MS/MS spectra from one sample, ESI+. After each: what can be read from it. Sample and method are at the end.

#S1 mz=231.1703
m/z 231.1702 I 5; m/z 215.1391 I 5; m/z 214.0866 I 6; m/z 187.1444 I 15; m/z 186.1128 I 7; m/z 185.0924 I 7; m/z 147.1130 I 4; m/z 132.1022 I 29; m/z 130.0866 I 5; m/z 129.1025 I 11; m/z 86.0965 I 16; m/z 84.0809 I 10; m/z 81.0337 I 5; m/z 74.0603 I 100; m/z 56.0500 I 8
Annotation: Composition C11H23N2O3+; not identified further. Likely class: Carboxylic acids and derivatives. This scan alone may not settle the call. Retention 0.7 min.
Fragment ions: 231.1702 C11H23N2O3+ (precursor); 215.1391 C10H19N2O3+ (loss of CH4); 187.1444 C9H19N2O2+ (loss of C2H4O); 186.1128 C9H16NO3+ (loss of C2H7N); 147.1130 C6H15N2O2+ (loss of C5H8O); 132.1022 C6H14NO2+ (loss of C5H9NO); 130.0866 C6H12NO2+ (loss of C5H11NO); 129.1025 C6H13N2O+ (loss of C5H10O2); 86.0965 C5H12N+ (loss of C6H11NO3); 84.0809 C5H10N+ (loss of C6H13NO3); 81.0337 C5H5O+ (loss of C6H18N2O2); 74.0603 C3H8NO+ (loss of C8H15NO2); 56.0500 C3H6N+ (loss of C8H17NO3)

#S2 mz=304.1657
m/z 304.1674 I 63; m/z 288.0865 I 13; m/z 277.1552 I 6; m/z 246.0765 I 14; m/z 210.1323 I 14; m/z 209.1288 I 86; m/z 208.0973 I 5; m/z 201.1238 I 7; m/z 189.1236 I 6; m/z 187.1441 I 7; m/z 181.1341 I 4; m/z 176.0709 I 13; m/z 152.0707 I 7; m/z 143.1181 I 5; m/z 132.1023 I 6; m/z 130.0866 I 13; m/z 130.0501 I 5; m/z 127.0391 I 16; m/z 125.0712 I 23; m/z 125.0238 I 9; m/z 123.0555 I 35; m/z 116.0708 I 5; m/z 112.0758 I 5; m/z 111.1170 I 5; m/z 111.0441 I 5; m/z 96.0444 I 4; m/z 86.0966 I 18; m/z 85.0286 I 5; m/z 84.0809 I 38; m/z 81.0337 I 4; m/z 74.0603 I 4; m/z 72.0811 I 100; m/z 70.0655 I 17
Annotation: C16H22N3O3+; most likely C16H21N3O3 as [M+H]+. No structure assigned. This scan alone may not settle the call. Retention 0.7 min.
Fragment ions: 304.1674 C16H22N3O3+ (precursor); 277.1552 C15H21N2O3+ (loss of HCN); 209.1288 C11H17N2O2+ (loss of C5H5NO); 208.0973 C11H14NO3+ (loss of C5H8N2); 201.1238 C9H17N2O3+ (loss of C7H5N); 189.1236 C8H17N2O3+ (loss of C8H5N); 181.1341 C10H17N2O+ (loss of C6H5NO2); 176.0709 C10H10NO2+ (loss of C6H12N2O); 152.0707 C8H10NO2+ (loss of C8H12N2O); 143.1181 C7H15N2O+ (loss of C9H7NO2); 132.1023 C6H14NO2+ (loss of C10H8N2O); 130.0866 C6H12NO2+ (loss of C10H10N2O); 130.0501 C5H8NO3+ (loss of C11H14N2); 127.0391 C6H7O3+ (loss of C10H15N3); 125.0712 C6H9N2O+ (loss of C10H13NO2); 125.0238 C6H5O3+ (loss of C10H17N3); 123.0555 C6H7N2O+ (loss of C10H15NO2); 116.0708 C5H10NO2+ (loss of C11H12N2O); 112.0758 C6H10NO+ (loss of C10H12N2O2); 111.1170 C8H15+ (loss of C8H7N3O3); 111.0441 C6H7O2+ (loss of C10H15N3O); 96.0444 C5H6NO+; 86.0966 C5H12N+; 85.0286 C4H5O2+; 84.0809 C5H10N+; 81.0337 C5H5O+; 74.0603 C3H8NO+; 72.0811 C4H10N+; 70.0655 C4H8N+

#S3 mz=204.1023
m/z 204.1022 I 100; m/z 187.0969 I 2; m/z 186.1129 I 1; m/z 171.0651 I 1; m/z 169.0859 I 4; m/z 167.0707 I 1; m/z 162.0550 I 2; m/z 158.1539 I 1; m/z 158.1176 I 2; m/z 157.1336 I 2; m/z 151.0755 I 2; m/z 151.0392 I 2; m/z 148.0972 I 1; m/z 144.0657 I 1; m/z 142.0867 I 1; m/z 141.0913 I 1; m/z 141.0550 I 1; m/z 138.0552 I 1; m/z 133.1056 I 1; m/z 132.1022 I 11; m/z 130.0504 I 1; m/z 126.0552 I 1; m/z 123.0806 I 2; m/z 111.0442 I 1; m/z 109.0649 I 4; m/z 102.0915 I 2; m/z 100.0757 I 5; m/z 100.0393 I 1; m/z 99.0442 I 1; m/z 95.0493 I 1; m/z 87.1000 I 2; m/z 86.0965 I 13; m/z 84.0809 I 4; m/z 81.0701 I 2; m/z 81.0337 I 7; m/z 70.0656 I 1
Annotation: Ion formula probably C12H14NO2+. Retention 0.7 min.

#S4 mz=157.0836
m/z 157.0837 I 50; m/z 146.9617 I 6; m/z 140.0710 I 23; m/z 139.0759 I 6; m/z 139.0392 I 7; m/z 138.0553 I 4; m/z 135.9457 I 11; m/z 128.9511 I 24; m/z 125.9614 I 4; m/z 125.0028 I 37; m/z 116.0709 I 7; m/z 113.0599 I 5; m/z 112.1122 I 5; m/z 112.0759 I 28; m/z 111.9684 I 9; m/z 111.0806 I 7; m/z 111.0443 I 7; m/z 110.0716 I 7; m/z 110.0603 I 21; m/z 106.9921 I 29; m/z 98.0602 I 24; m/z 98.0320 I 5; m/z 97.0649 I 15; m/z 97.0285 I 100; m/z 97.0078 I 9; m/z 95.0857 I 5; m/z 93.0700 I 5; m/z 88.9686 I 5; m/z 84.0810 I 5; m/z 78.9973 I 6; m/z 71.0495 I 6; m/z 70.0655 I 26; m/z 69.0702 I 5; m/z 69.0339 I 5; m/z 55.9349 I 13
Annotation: Small ions: 116.0709 C5H10NO2+, 112.0759 C6H10NO+, 111.0443 C6H7O2+, 110.0716 C5H8N3+, 110.0603 C6H8NO+, 98.0602 C5H8NO+, 97.0285 C5H5O2+. No formula scored well. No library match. Retention 0.7 min.

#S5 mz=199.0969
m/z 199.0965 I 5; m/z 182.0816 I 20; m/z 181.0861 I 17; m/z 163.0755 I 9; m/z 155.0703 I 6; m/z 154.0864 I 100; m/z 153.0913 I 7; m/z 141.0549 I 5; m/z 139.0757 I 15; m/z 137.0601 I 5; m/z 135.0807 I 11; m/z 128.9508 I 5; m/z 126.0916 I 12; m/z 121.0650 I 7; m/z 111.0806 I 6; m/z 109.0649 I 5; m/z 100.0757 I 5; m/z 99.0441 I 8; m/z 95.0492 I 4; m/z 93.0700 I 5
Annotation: Composition C10H15O4+; not identified further. Much of the strong signal is not assigned to this ion. Retention 0.7 min.

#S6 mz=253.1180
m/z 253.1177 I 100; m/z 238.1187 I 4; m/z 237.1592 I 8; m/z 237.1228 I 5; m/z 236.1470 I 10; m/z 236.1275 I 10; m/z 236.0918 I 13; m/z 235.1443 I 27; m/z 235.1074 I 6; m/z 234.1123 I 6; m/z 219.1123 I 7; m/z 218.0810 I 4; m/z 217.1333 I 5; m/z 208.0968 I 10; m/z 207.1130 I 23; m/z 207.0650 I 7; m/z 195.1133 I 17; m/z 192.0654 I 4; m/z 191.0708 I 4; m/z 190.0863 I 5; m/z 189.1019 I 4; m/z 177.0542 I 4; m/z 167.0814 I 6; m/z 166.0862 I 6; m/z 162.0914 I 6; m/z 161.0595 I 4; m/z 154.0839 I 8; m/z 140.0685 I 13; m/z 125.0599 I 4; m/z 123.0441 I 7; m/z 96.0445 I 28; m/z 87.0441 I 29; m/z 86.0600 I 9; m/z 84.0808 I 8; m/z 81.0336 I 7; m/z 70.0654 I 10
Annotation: C12H17N2O4+; most likely C12H16N2O4 as [M+H]+. No structure assigned. Retention 0.7 min.
Fragment ions: 253.1177 C12H17N2O4+ (precursor); 236.0918 C12H14NO4+ (loss of NH3); 235.1074 C12H15N2O3+ (loss of H2O); 218.0810 C12H12NO3+ (loss of H2O + NH3); 208.0968 C11H14NO3+ (loss of CH3NO); 207.1130 C11H15N2O2+ (loss of CH2O2); 207.0650 C11H11O4+ (loss of CH6N2); 195.1133 C10H15N2O2+ (loss of C2H2O2); 192.0654 C10H10NO3+ (loss of C2H7NO); 191.0708 C11H11O3+ (loss of CH6N2O); 190.0863 C11H12NO2+ (loss of CH5NO2); 189.1019 C11H13N2O+ (loss of CH2O2 + H2O); 177.0542 C10H9O3+ (loss of C2H8N2O); 167.0814 C8H11N2O2+ (loss of C4H6O2); 166.0862 C9H12NO2+ (loss of C3H5NO2); 162.0914 C10H12NO+ (loss of C2H5NO3); 161.0595 C10H9O2+ (loss of C2H8N2O2); 125.0599 C7H9O2+ (loss of C5H8N2O2); 123.0441 C7H7O2+ (loss of C5H10N2O2); 96.0445 C5H6NO+ (loss of C7H11NO3); 87.0441 C4H7O2+ (loss of C8H10N2O2); 86.0600 C4H8NO+ (loss of C8H9NO3); 84.0808 C5H10N+ (loss of C7H7NO4); 81.0336 C5H5O+ (loss of C7H12N2O3); 70.0654 C4H8N+ (loss of C8H9NO4)

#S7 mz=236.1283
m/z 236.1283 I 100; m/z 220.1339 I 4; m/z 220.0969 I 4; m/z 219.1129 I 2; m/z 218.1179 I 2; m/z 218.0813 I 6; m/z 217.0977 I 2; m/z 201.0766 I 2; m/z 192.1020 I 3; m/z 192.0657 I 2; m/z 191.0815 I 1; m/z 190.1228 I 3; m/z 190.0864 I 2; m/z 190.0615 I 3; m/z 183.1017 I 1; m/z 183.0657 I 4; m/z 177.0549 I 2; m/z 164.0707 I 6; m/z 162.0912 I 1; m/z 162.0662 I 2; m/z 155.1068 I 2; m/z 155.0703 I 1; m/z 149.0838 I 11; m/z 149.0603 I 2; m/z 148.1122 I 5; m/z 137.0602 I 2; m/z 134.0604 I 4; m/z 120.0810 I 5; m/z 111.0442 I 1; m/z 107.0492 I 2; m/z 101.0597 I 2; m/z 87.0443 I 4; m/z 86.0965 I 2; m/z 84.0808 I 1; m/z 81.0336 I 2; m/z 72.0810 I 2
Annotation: C13H18NO3+; most likely C13H17NO3 as [M+H]+. No structure assigned. Retention 0.7 min.
Fragment ions: 236.1283 C13H18NO3+ (precursor); 220.0969 C12H14NO3+ (loss of CH4); 218.1179 C13H16NO2+ (loss of H2O); 192.1020 C11H14NO2+ (loss of C2H4O); 192.0657 C10H10NO3+ (loss of C3H8); 190.1228 C12H16NO+ (loss of CH2O2); 190.0864 C11H12NO2+ (loss of C2H6O); 183.1017 C10H15O3+ (loss of C3H3N); 177.0549 C10H9O3+ (loss of C3H9N); 164.0707 C9H10NO2+ (loss of C4H8O); 162.0912 C10H12NO+ (loss of C3H6O2); 155.1068 C9H15O2+ (loss of C4H3NO); 155.0703 C8H11O3+ (loss of C5H7N); 149.0838 C9H11NO+•; 149.0603 C9H9O2+ (loss of C4H9NO); 148.1122 C10H14N+ (loss of C3H4O3); 137.0602 C8H9O2+ (loss of C5H9NO); 134.0604 C8H8NO+ (loss of C5H10O2); 120.0810 C8H10N+ (loss of C5H8O3); 111.0442 C6H7O2+ (loss of C7H11NO); 107.0492 C7H7O+ (loss of C6H11NO2); 101.0597 C5H9O2+ (loss of C8H9NO); 87.0443 C4H7O2+ (loss of C9H11NO); 86.0965 C5H12N+ (loss of C8H6O3); 84.0808 C5H10N+ (loss of C8H8O3); 81.0336 C5H5O+ (loss of C8H13NO2); 72.0810 C4H10N+ (loss of C9H8O3)

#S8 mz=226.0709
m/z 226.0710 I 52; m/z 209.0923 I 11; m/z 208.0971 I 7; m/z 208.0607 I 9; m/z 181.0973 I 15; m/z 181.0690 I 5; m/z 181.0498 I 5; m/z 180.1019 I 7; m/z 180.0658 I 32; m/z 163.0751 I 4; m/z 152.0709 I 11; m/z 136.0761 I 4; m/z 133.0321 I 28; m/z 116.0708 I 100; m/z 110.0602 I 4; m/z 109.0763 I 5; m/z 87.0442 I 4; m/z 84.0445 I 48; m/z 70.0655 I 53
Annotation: Composition C10H12NO5+; not identified further. Retention 0.7 min.

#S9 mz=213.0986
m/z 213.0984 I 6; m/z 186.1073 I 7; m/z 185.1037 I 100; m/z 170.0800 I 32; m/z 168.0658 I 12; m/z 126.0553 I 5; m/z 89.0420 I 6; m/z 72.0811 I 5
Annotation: C8H13N4O3+; most likely C8H12N4O3 as [M+H]+. No structure assigned. Retention 0.7 min.
Fragment ions: 213.0984 C8H13N4O3+ (precursor); 185.1037 C7H13N4O2+ (loss of CO); 170.0800 C6H10N4O2+•; 126.0553 C6H8NO2+ (loss of C2H5N3O); 72.0811 C4H10N+ (loss of C4H3N3O3)
Candidates for C8H12N4O3 [M+H]+, with the chance of each: CN(C=O)c1c(N)n(C)c(=O)n(C)c1=O (0.48); something else (0.52)

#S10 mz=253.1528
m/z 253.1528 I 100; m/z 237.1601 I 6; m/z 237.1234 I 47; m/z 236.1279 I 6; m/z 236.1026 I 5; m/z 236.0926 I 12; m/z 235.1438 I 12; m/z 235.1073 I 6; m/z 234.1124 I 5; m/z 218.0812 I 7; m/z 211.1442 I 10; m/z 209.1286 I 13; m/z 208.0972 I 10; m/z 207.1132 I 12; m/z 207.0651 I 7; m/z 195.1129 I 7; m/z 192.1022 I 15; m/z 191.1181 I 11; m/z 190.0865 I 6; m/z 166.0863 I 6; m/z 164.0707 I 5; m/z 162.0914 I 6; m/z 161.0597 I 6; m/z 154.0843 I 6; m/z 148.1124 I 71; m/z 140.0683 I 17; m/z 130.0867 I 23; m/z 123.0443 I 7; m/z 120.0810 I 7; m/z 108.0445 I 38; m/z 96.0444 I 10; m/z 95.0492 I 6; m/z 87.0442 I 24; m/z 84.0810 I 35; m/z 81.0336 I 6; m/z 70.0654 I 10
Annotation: C11H22N2NaO3+; most likely C11H22N2O3 as [M+Na]+. No structure assigned. Likely class: Carboxylic acids and derivatives. Retention 0.7 min.
Fragment ions: 253.1528 C11H22N2NaO3+ (precursor); 211.1442 C11H19N2O2+ (loss of H3NaO); 166.0863 C9H12NO2+ (loss of C2H10NNaO); 162.0914 C10H12NO+ (loss of CH10NNaO2); 154.0843 C6H13NNaO2+ (loss of C5H9NO); 148.1124 C10H14N+ (loss of CH8NNaO3); 140.0683 C5H11NNaO2+ (loss of C6H11NO); 130.0867 C6H12NO2+ (loss of C5H10NNaO); 123.0443 C7H7O2+ (loss of C4H15N2NaO); 120.0810 C8H10N+ (loss of C3H12NNaO3); 108.0445 C6H6NO+ (loss of C5H16NNaO2); 96.0444 C5H6NO+ (loss of C6H16NNaO2); 95.0492 C6H7O+ (loss of C5H15N2NaO2); 87.0442 C4H7O2+ (loss of C7H15N2NaO); 84.0810 C5H10N+ (loss of C6H12NNaO3); 81.0336 C5H5O+ (loss of C6H17N2NaO2); 70.0654 C4H8N+ (loss of C7H14NNaO3)

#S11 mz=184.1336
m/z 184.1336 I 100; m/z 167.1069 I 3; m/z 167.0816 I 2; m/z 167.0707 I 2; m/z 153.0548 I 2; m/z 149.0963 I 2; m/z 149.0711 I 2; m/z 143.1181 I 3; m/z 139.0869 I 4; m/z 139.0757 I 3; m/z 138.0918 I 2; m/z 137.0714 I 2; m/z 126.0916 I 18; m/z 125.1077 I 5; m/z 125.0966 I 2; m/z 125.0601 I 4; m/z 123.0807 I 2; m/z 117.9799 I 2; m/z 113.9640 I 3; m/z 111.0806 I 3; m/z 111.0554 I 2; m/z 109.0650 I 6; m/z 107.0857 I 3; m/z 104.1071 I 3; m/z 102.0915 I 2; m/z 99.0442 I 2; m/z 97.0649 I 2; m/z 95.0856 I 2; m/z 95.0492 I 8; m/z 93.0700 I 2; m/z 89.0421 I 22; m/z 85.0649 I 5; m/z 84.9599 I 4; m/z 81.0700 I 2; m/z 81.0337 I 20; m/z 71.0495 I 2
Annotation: Ion formula probably C10H18NO2+. Retention 0.7 min.
Fragment ions: 184.1336 C10H18NO2+ (precursor); 167.1069 C10H15O2+ (loss of NH3); 149.0963 C10H13O+ (loss of H2O + NH3); 139.0757 C8H11O2+ (loss of C2H7N); 138.0918 C8H12NO+ (loss of C2H6O); 126.0916 C7H12NO+ (loss of C3H6O); 125.0966 C8H13O+ (loss of C2H5NO); 125.0601 C7H9O2+ (loss of C3H9N); 123.0807 C8H11O+ (loss of C2H7NO); 111.0806 C7H11O+ (loss of C3H7NO); 109.0650 C7H9O+ (loss of C3H9NO); 107.0857 C8H11+ (loss of C2H7NO2); 104.1071 C5H14NO+ (loss of C5H4O); 102.0915 C5H12NO+ (loss of C5H6O); 99.0442 C5H7O2+ (loss of C5H11N); 97.0649 C6H9O+ (loss of C4H9NO); 95.0856 C7H11+ (loss of C3H7NO2); 95.0492 C6H7O+ (loss of C4H11NO); 93.0700 C7H9+ (loss of C3H9NO2); 85.0649 C5H9O+ (loss of C5H9NO); 81.0700 C6H9+ (loss of C4H9NO2); 81.0337 C5H5O+ (loss of C5H13NO); 71.0495 C4H7O+ (loss of C6H11NO)

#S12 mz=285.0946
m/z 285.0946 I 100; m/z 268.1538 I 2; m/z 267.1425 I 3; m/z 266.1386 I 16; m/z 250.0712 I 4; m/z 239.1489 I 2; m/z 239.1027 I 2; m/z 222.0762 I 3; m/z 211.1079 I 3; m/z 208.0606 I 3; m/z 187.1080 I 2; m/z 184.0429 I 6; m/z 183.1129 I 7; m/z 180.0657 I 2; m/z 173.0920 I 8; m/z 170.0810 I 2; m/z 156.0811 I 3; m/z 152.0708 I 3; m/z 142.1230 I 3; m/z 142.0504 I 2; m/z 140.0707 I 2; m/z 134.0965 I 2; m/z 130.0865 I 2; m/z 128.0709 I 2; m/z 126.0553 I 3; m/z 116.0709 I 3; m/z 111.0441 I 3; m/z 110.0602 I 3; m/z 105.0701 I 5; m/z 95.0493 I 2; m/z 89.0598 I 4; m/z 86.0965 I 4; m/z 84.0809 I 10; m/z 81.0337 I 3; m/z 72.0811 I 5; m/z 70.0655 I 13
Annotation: Small ions: 173.0920 C7H13N2O3+, 152.0708 C8H10NO2+, 142.0504 C6H8NO3+, 140.0707 C7H10NO2+, 134.0965 C9H12N+, 130.0865 C6H12NO2+, 128.0709 C6H10NO2+, 126.0553 C6H8NO2+, 116.0709 C5H10NO2+, 111.0441 C6H7O2+, 110.0602 C6H8NO+, 105.0701 C8H9+, 95.0493 C6H7O+, 89.0598 C4H9O2+, 84.0809 C5H10N+, 81.0337 C5H5O+, 72.0811 C4H10N+, 70.0655 C4H8N+. No formula scored well. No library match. Retention 0.8 min.

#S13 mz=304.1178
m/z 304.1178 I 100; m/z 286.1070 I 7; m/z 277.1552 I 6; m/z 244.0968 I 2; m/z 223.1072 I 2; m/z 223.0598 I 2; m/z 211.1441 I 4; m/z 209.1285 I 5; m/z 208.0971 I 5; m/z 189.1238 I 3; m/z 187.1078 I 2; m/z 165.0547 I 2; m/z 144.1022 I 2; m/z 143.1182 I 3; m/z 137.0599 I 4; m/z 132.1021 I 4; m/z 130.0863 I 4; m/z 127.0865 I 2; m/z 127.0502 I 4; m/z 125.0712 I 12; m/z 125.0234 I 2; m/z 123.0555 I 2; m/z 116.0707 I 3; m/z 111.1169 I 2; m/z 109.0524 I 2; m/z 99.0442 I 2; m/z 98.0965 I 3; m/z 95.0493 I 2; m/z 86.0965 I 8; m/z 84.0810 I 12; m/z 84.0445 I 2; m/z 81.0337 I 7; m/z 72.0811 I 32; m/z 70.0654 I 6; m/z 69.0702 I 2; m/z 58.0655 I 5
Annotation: Neutral losses: H2O to 286.1070. Small ions: 144.1022 C7H14NO2+, 143.1182 C7H15N2O+, 132.1021 C6H14NO2+, 130.0863 C6H12NO2+, 127.0865 C6H11N2O+, 127.0502 C5H7N2O2+, 125.0712 C6H9N2O+, 125.0234 C6H5O3+, 123.0555 C6H7N2O+, 116.0707 C5H10NO2+, 99.0442 C5H7O2+, 98.0965 C6H12N+, 95.0493 C6H7O+, 86.0965 C5H12N+, 84.0810 C5H10N+, 84.0445 C4H6NO+, 81.0337 C5H5O+, 72.0811 C4H10N+, 70.0654 C4H8N+, 69.0702 C5H9+, 58.0655 C3H8N+. No formula scored well. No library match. Retention 0.8 min.

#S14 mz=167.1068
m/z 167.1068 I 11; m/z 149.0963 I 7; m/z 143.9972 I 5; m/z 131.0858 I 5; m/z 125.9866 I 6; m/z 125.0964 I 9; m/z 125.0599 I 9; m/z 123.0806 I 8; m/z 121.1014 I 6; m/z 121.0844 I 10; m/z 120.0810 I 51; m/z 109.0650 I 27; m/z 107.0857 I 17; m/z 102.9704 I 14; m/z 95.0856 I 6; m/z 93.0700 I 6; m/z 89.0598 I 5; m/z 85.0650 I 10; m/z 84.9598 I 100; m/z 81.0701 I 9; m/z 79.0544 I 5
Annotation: Neutral losses: C2H4O2 to 107.0857. Small ions: 149.0963 C10H13O+, 125.0964 C8H13O+, 125.0599 C7H9O2+, 123.0806 C8H11O+, 121.1014 C9H13+, 120.0810 C8H10N+, 109.0650 C7H9O+, 107.0857 C8H11+, 95.0856 C7H11+, 93.0700 C7H9+, 85.0650 C5H9O+, 81.0701 C6H9+, 79.0544 C6H7+. No formula scored well. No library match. Retention 0.8 min.

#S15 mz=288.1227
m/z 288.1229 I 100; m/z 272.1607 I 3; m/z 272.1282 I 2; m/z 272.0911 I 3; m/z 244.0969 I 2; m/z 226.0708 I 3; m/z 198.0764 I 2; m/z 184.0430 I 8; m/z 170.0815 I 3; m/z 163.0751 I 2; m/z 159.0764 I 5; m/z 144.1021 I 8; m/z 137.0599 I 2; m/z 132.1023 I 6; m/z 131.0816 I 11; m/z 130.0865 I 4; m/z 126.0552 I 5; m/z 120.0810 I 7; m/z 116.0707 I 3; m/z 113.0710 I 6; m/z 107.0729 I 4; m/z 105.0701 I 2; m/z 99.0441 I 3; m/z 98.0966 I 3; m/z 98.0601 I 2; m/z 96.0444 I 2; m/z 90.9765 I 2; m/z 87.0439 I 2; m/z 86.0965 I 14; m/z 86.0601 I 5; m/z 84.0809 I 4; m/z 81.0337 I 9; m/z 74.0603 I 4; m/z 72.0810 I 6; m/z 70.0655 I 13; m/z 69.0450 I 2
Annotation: C16H18NO4+; most likely C16H17NO4 as [M+H]+. No structure assigned. This scan alone may not settle the call. Retention 0.8 min.
Fragment ions: 288.1229 C16H18NO4+ (precursor); 272.0911 C15H14NO4+ (loss of CH4); 244.0969 C14H14NO3+ (loss of C2H4O); 198.0764 C9H12NO4+ (loss of C7H6); 170.0815 C8H12NO3+ (loss of C8H6O); 163.0751 C10H11O2+ (loss of C6H7NO2); 137.0599 C8H9O2+ (loss of C8H9NO2); 130.0865 C6H12NO2+ (loss of C10H6O2); 126.0552 C6H8NO2+ (loss of C10H10O2); 120.0810 C8H10N+ (loss of C8H8O4); 116.0707 C5H10NO2+ (loss of C11H8O2); 107.0729 C7H9N+•; 105.0701 C8H9+ (loss of C8H9NO4); 99.0441 C5H7O2+ (loss of C11H11NO2); 98.0966 C6H12N+ (loss of C10H6O4); 98.0601 C5H8NO+ (loss of C11H10O3); 96.0444 C5H6NO+ (loss of C11H12O3); 87.0439 C4H7O2+; 86.0965 C5H12N+; 86.0601 C4H8NO+; 84.0809 C5H10N+; 81.0337 C5H5O+; 74.0603 C3H8NO+; 72.0810 C4H10N+; 70.0655 C4H8N+

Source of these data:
Organism or sample type: Homo sapiens
Mass spectrometer: Q Exactive
Study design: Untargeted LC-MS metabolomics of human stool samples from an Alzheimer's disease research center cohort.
Sample: material: stool
Dataset: U19 Stanford ADRC Samples
